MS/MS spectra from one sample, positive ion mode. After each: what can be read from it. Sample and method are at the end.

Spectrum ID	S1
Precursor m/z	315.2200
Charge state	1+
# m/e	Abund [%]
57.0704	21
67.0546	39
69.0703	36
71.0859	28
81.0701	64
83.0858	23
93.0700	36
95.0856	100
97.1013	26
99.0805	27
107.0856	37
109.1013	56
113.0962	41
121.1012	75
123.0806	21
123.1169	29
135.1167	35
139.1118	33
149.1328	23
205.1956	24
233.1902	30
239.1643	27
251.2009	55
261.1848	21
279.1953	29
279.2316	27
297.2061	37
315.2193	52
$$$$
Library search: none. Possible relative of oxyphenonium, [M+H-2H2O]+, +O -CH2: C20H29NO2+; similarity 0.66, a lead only. Formula: undetermined. By mass alone: 149.1328 C11H17+, 139.1118 C9H15O+, 135.1167 C10H15+, 123.1169 C9H15+, 113.0962 C7H13O+, 109.1013 C8H13+, 107.0856 C8H11+, 99.0805 C6H11O+, 97.1013 C7H13+, 95.0856 C7H11+, 93.0700 C7H9+, 83.0858 C6H11+, 81.0701 C6H9+, 71.0859 C5H11+, 69.0703 C5H9+, 67.0546 C5H7+, 57.0704 C4H9+. RT = 277 s

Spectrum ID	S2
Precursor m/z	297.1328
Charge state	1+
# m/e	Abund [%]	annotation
57.0704	12	C4H9+
67.0547	20	C5H7+
69.0702	14	C5H9+
71.0859	19	C5H11+
79.0544	10	C6H7+
81.0701	32	C6H9+
83.0857	16	C6H11+
93.0699	24	C7H9+
95.0856	39	C7H11+
97.1014	8	C7H13+
99.0804	17	C6H11O+ (loss of C9H10O5)
105.0697	8	C8H9+ (loss of C7H12O6)
107.0856	21	C8H11+ (loss of C7H10O6)
109.1013	22	C8H13+ (loss of C7H8O6)
111.0804	9	C7H11O+ (loss of C8H10O5)
119.0855	10	C9H11+ (loss of C6H10O6)
121.1013	24
123.1168	11	C9H15+ (loss of C6H6O6)
125.0959	13
133.0649	100	C9H9O+ (loss of C6H12O5)
135.1167	21	C10H15+ (loss of C5H6O6)
145.1013	12	C11H13+ (loss of C4H8O6)
232.9286	18
250.9385	11
251.2009	9
261.1849	8
279.1949	15
279.2313	18
$$$$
C15H21O6+; most likely C15H20O6 as [M+H]+. No structure assigned. (p = 0.80). RT = 278 s

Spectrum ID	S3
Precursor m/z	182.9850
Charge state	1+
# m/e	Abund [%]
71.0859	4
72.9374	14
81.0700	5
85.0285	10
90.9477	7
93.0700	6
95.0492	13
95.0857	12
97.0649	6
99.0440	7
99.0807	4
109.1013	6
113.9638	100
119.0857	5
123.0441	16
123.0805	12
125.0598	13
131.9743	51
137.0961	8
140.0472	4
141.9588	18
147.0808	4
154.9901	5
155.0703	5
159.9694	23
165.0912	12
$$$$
Likely iron adduct ion: FeC5H7N2O2+. (p = 0.93). RT = 279 s

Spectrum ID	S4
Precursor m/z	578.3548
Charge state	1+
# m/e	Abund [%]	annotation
55.0548	34	C4H7+
59.0496	51	C3H7O+
67.0546	16	C5H7+
69.0703	16	C5H9+
81.0701	20	C6H9+
83.0494	20	C5H7O+
83.0857	49	C6H11+
95.0857	16	C7H11+
97.1013	53	C7H13+
107.0856	27	C8H11+
111.0806	32	C7H11O+
125.0962	80
129.0911	17	C7H13O2+
153.0909	15	C9H13O2+
171.1024	16	C9H15O3+
175.0969	38	C8H15O4+
189.1122	61	C9H17O4+
213.1122	38	C11H17O4+
227.1281	100	C12H19O4+
245.1384	37	C12H21O5+
355.2130	31	C19H31O6+
369.2267	19	C20H33O6+
373.2231	36	C19H33O7+
387.2382	24	C20H35O7+ (loss of C8H17NO4)
401.2152	24	C20H33O8+ (loss of C8H19NO3)
415.2332	15	C21H35O8+ (loss of C7H17NO3)
525.3038	19	C28H45O9+ (loss of 2 H2O + NH3)
543.3172	18	C28H47O10+ (loss of H2O + NH3)
$$$$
Tentative composition C28H52NO11+. RT = 279 s

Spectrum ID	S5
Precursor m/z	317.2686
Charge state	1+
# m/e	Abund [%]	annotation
55.0548	28	C4H7+
57.0704	24	C4H9+
67.0547	23	C5H7+
69.0703	73	C5H9+
71.0859	21	C5H11+
81.0701	49	C6H9+
83.0857	71	C6H11+
93.0700	21	C7H9+
95.0856	60	C7H11+
97.1013	100	C7H13+
99.0806	21	C6H11O+
107.0856	22	C8H11+
109.1013	39	C8H13+
111.1169	41	C8H15+
113.0598	34	C6H9O2+
119.0856	16	C9H11+ (loss of C9H26O4)
121.1015	25
123.1170	20	C9H15+ (loss of C9H22O4)
125.0960	33
133.1013	29
135.1168	20	C10H15+ (loss of C8H22O4)
147.1171	25	C11H15+ (loss of C7H22O4)
149.1329	18	C11H17+ (loss of C7H20O4)
161.1325	22	C12H17+ (loss of C6H20O4)
175.1483	16
189.1123	43	C9H17O4+ (loss of C9H20)
245.2269	28	C18H29+ (loss of H8O4)
263.2368	36	C18H31O+ (loss of 3 H2O)
$$$$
[M+H]+ of C18H36O4; probably 9,10-Dihydroxystearic acid, CCCCCCCCC(O)C(O)CCCCCCCC(=O)O or a near isomer. Likely class: Fatty Acyls. (p = 0.82). RT = 279 s

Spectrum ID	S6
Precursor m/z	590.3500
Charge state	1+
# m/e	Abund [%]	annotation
55.0548	11	C4H7+
67.0546	11	C5H7+
79.0545	18	C6H7+
81.0701	30	C6H9+
83.0857	16	C6H11+
95.0856	30	C7H11+
97.1013	52	C7H13+
105.0701	9	C8H9+
107.0856	17	C8H11+
123.0805	93
125.0962	87
135.0804	9	C9H11O+
141.0910	30	C8H13O2+
143.1067	13	C8H15O2+
151.0756	20	C9H11O2+
153.0911	17	C9H13O2+
169.0860	13	C9H13O3+
171.1018	16	C9H15O3+
187.0967	32	C9H15O4+
189.1122	83	C9H17O4+
227.1280	100	C12H19O4+
243.1229	30	C12H19O5+
245.1385	22	C12H21O5+
369.2278	49	C20H33O6+
385.2225	37	C20H33O7+
387.2369	16	C20H35O7+
413.2175	49	C21H33O8+ (loss of C8H19NO3)
555.3168	39	C29H47O10+ (loss of H2O + NH3)
$$$$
Tentative composition C29H52NO11+. (p = 0.67). RT = 280 s

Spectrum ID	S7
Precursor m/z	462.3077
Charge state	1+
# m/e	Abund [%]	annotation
55.0548	8	C4H7+
59.0495	10	C3H7O+
67.0547	9	C5H7+
69.0701	8	C5H9+
71.0495	8	C4H7O+
81.0701	31	C6H9+
83.0857	15	C6H11+
85.0651	9	C5H9O+
93.0699	11	C7H9+
95.0856	24	C7H11+
97.1013	29	C7H13+
99.0441	9	C5H7O2+
107.0856	20	C8H11+
109.1013	11	C8H13+
119.0856	11	C9H11+
121.1012	14
123.1169	10	C9H15+
125.0962	51
135.0806	9	C9H11O+
137.1325	20	C10H17+
147.1169	18	C11H15+
189.1122	42	C9H17O4+
201.1485	44	C11H21O3+
227.1280	100	C12H19O4+
241.1430	13	C13H21O4+
245.1384	53	C12H21O5+
257.1746	28	C14H25O4+
427.2698	81	C23H39O7+ (loss of H2O + NH3)
$$$$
C23H44NO8+; most likely C23H40O8 as [M+NH4]+. No structure assigned. (p = 0.76). RT = 280 s

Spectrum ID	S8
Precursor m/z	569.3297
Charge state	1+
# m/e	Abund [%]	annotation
55.0548	7	C4H7+
67.0547	4	C5H7+
69.0703	4	C5H9+
79.0545	5	C6H7+
81.0702	8	C6H9+
83.0857	8	C6H11+
93.0699	4	C7H9+
95.0859	6	C7H11+
97.0649	4	C6H9O+
97.1013	14	C7H13+
99.0442	8	C5H7O2+
101.0597	4	C5H9O2+
107.0855	11	C8H11+
109.0646	4	C7H9O+
109.1011	5	C8H13+
123.0802	5
125.0962	22
133.1012	4
153.0909	4	C9H13O2+
165.0912	4	C10H13O2+
167.1068	4	C10H15O2+
183.1002	12	C8H16NaO3+
189.1121	7	C9H17O4+
211.0940	9	C9H16NaO4+
227.1280	12	C12H19O4+
381.2254	20	C19H34NaO6+ (loss of C9H16O4)
409.2195	21	C20H34NaO7+ (loss of C8H16O3)
569.3298	100	precursor
$$$$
Tentative composition C28H50NaO10+. RT = 280 s

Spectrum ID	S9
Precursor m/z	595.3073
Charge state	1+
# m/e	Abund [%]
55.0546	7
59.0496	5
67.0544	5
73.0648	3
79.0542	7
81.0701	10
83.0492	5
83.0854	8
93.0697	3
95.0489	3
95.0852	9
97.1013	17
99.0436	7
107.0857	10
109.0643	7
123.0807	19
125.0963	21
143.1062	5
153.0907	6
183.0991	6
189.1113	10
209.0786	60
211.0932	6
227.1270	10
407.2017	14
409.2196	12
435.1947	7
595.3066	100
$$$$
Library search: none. Formula: undetermined. By mass alone: 107.0857 C8H11+, 97.1013 C7H13+, 95.0852 C7H11+, 93.0697 C7H9+, 83.0854 C6H11+, 83.0492 C5H7O+, 81.0701 C6H9+, 79.0542 C6H7+, 73.0648 C4H9O+, 67.0544 C5H7+, 59.0496 C3H7O+, 55.0546 C4H7+. RT = 281 s

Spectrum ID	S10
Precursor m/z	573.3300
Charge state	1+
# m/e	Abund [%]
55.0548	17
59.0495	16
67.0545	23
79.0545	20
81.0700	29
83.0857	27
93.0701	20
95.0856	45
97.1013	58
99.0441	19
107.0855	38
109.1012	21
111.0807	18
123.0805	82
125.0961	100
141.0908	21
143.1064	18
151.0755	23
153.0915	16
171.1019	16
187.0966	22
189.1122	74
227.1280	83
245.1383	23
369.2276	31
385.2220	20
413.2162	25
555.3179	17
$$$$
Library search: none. Formula candidates: C28H50N2O8P+ (score 0.11, explains 100%). By mass alone: 171.1019 C9H15O3+, 111.0807 C7H11O+, 109.1012 C8H13+, 107.0855 C8H11+, 99.0441 C5H7O2+, 97.1013 C7H13+, 95.0856 C7H11+, 93.0701 C7H9+, 83.0857 C6H11+, 81.0700 C6H9+, 79.0545 C6H7+, 67.0545 C5H7+, 59.0495 C3H7O+, 55.0548 C4H7+. RT = 281 s

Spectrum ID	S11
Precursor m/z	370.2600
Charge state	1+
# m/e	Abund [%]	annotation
67.0546	21	C5H7+
69.0702	26	C5H9+
71.0496	35	C4H7O+
79.0545	26	C6H7+
81.0701	44	C6H9+
85.0651	26	C5H9O+
93.0700	51	C7H9+
95.0857	60	C7H11+
97.0648	22	C6H9O+
97.1014	32	C7H13+
99.0442	33	C5H7O2+
99.0805	20	C6H11O+
105.0699	26	C8H9+
107.0856	89	C8H11+
109.1013	40	C8H13+
111.0806	20	C7H11O+
119.0857	28	C9H11+
121.1014	35
123.0804	22
125.0961	100
133.1011	39
135.1167	28	C10H15+
143.1067	66	C8H15O2+
147.1171	30	C11H15+
167.1066	35	C10H15O2+
193.1227	25	C12H17O2+ (loss of C8H19NO3)
335.2218	24	C20H31O4+ (loss of H2O + NH3)
370.2631	22	precursor
$$$$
C20H36NO5+; most likely C20H32O5 as [M+NH4]+. No structure assigned. (p = 0.75). RT = 281 s

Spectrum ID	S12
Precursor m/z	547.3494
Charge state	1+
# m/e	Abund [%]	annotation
55.0548	25	C4H7+
67.0547	12	C5H7+
69.0338	7	C4H5O+
69.0703	8	C5H9+
79.0545	14	C6H7+
81.0701	13	C6H9+
83.0495	13	C5H7O+
83.0858	22	C6H11+
93.0700	7	C7H9+
95.0856	8	C7H11+
97.1013	64	C7H13+
107.0857	26	C8H11+
109.1013	7	C8H13+
125.0962	100
135.0804	8	C9H11O+
143.1069	21	C8H15O2+
153.0912	13	C9H13O2+
171.1017	13	C9H15O3+
189.1123	65	C9H17O4+
199.1333	9	C11H19O3+
217.1436	17	C11H21O4+
227.1282	28	C12H19O4+
245.1384	19	C12H21O5+
359.2430	22	C19H35O6+ (loss of C9H16O4)
369.2281	23	C20H33O6+ (loss of C8H18O4)
387.2383	52	C20H35O7+ (loss of C8H16O3)
529.3400	9	C28H49O9+ (loss of H2O)
547.3551	11
$$$$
Tentative composition C28H51O10+. This ion alone may not settle the call. (p = 0.60). RT = 281 s

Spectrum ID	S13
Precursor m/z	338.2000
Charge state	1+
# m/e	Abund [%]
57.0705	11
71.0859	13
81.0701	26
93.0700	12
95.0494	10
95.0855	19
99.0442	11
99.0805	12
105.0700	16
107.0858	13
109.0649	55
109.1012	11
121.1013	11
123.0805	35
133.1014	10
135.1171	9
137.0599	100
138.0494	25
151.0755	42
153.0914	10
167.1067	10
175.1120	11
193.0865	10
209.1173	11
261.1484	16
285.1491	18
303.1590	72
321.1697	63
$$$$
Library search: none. Formula: undetermined. By mass alone: 135.1171 C10H15+, 109.1012 C8H13+, 109.0649 C7H9O+, 107.0858 C8H11+, 105.0700 C8H9+, 99.0805 C6H11O+, 99.0442 C5H7O2+, 95.0855 C7H11+, 95.0494 C6H7O+, 93.0700 C7H9+, 81.0701 C6H9+, 71.0859 C5H11+, 57.0705 C4H9+. RT = 282 s

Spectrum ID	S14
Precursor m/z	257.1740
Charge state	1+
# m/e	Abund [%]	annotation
55.0184	4	C3H3O+
57.0705	4	C4H9+
67.0546	5	C5H7+ (loss of C9H18O4)
69.0702	5	C5H9+ (loss of C9H16O4)
71.0859	14	C5H11+ (loss of C9H14O4)
79.0544	5	C6H7+ (loss of C8H18O4)
81.0701	47	C6H9+ (loss of C8H16O4)
83.0857	4	C6H11+ (loss of C8H14O4)
95.0856	52	C7H11+ (loss of C7H14O4)
97.0649	69	C6H9O+ (loss of C8H16O3)
99.0805	15	C6H11O+ (loss of C8H14O3)
105.0700	6	C8H9+ (loss of C6H16O4)
123.0805	100
141.0910	83	C8H13O2+ (loss of C6H12O2)
151.0755	22
169.0865	6	C9H13O3+ (loss of C5H12O)
223.1695	5
240.0967	5
$$$$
C14H25O4+; most likely C14H24O4 as [M+H]+. No structure assigned. (p = 0.82). RT = 282 s

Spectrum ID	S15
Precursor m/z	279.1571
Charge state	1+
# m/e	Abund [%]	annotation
57.0704	22	C4H9+
67.0547	29	C5H7+
69.0702	14	C5H9+
71.0859	40	C5H11+
79.0544	9	C6H7+
81.0701	49	C6H9+ (loss of C8H15NaO4)
83.0856	9	C6H11+ (loss of C8H13NaO4)
89.0598	42
93.0700	19	C7H9+ (loss of C7H15NaO4)
95.0856	49	C7H11+ (loss of C7H13NaO4)
99.0805	16	C6H11O+ (loss of C8H13NaO3)
107.0856	17	C8H11+ (loss of C6H13NaO4)
109.1013	29	C8H13+ (loss of C6H11NaO4)
119.0856	13	C9H11+ (loss of C5H13NaO4)
121.1013	19
123.1168	14	C9H15+ (loss of C5H9NaO4)
125.0962	10
133.0859	12
133.1012	10
135.1167	14	C10H15+ (loss of C4H9NaO4)
145.1011	10	C11H13+ (loss of C3H11NaO4)
147.1171	9	C11H15+ (loss of C3H9NaO4)
149.0234	16
151.0966	23	C6H15O4+ (loss of C8H9Na)
181.0857	11	C10H13O3+ (loss of C4H11NaO)
261.1844	10
263.2222	12
279.1565	100	precursor
$$$$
Tentative composition C14H24NaO4+. (p = 0.59). RT = 282 s

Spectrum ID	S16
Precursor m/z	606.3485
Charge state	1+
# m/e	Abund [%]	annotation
55.0548	8	C4H7+
67.0546	5	C5H7+
83.0857	30	C6H11+
97.1012	33	C7H13+
107.0856	9	C8H11+
111.0805	15	C7H11O+
125.0961	51
135.0804	5	C9H11O+
139.0753	10	C8H11O2+
153.0911	14	C9H13O2+
157.0861	12	C8H13O3+
171.1016	13	C9H15O3+
175.0966	21	C8H15O4+
189.1122	43	C9H17O4+
213.1123	46	C11H17O4+
227.1280	100	C12H19O4+
228.1310	4
231.1227	5	C11H19O5+
245.1382	11	C12H21O5+
365.1960	5
383.2066	28	C20H31O7+
397.2224	16	C21H33O7+
401.2171	42	C20H33O8+
415.2329	20	C21H35O8+ (loss of C8H17NO4)
535.2889	5	C29H43O9+ (loss of H9NO3)
553.3006	10	C29H45O10+ (loss of 2 H2O + NH3)
571.3107	9	C29H47O11+ (loss of H2O + NH3)
$$$$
Tentative composition C29H52NO12+. RT = 283 s

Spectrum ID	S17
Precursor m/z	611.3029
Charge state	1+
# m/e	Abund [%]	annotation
55.0548	3	C4H7+
67.0545	2	C5H7+
79.0544	1	C6H7+
81.0701	2	C6H9+
83.0857	10	C6H11+
93.0698	2	C7H9+
95.0855	2	C7H11+
97.1013	10	C7H13+
107.0856	4	C8H11+
111.0804	5	C7H11O+
125.0962	15
135.0806	2	C9H11O+
143.1064	2	C8H15O2+
153.0909	2	C9H13O2+
157.0858	2	C8H13O3+
171.1013	3	C9H15O3+
175.0966	4	C8H15O4+
189.1120	9	C9H17O4+
193.0836	1	C9H14NaO3+
197.0784	18	C8H14NaO4+
211.0942	33	C9H16NaO4+
213.1122	10	C11H17O4+
227.1281	17	C12H19O4+
249.1090	2	C12H18NaO4+
423.1986	29	C20H32NaO8+ (loss of C9H16O4)
424.2008	2
437.2146	14	C21H34NaO8+ (loss of C8H14O4)
611.3036	100	precursor
$$$$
Tentative composition C29H48NaO12+. RT = 283 s

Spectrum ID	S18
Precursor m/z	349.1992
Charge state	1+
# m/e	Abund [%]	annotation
55.0547	9	C4H7+
67.0546	7	C5H7+
71.0859	13	C5H11+
79.0545	7	C6H7+
81.0702	11	C6H9+
83.0856	9	C6H11+
93.0701	8	C7H9+
95.0857	11	C7H11+
97.1014	25	C7H13+
99.0440	9	C5H7O2+
99.0806	15	C6H11O+
107.0857	12	C8H11+
109.1012	7	C8H13+
121.1011	9
123.0807	9
125.0962	70
126.0996	10
135.0806	10	C9H11O+
145.1022	7	C11H13+
165.0914	11	C10H13O2+ (loss of C10H16O3)
171.1021	16	C9H15O3+ (loss of C11H14O2)
183.1019	18	C10H15O3+ (loss of C10H14O2)
189.1123	61	C9H17O4+ (loss of C11H12O)
190.1152	12
211.0943	44
245.0690	7
315.2195	10
349.1991	100	precursor
$$$$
Tentative composition C20H29O5+. This scan alone may not settle the call. (p = 0.72). RT = 283 s

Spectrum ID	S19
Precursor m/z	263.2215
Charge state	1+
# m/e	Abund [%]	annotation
57.0704	37	C4H9+ from *CCCC
71.0859	50	C5H11+ from *CCCCC
89.0598	100
107.0704	5	C4H11O3+ from *OCCOCCO
129.0699	5
133.0860	18
151.0966	20	C6H15O4+ from *OCCOCCOCCO
$$$$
[M+H]+ of C14H30O4, probably 2-[2-(2-octoxyethoxy)ethoxy]ethanol, CCCCCCCCOCCOCCOCCO. Likely class: Organooxygen compounds. (p = 0.71). RT = 284 s.
Candidates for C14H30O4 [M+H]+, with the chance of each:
2-[2-(2-octoxyethoxy)ethoxy]ethanol, CCCCCCCCOCCOCCOCCO, p=71%
2-[2-[2-(2-ethylhexoxy)ethoxy]ethoxy]ethanol, CCCCC(CC)COCCOCCOCCO, p=4%
not listed, p=25%

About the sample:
Species: Homo sapiens
Instrument: Q Exactive
Sample: material: vagina; clinical group: healthy; method: C18 positive ESI, Q Exactive; extract: ethanol-water (9:1)
Title: Amerindians UrbanizationGradient
Keywords: feces, urine, skin, urban
Accession: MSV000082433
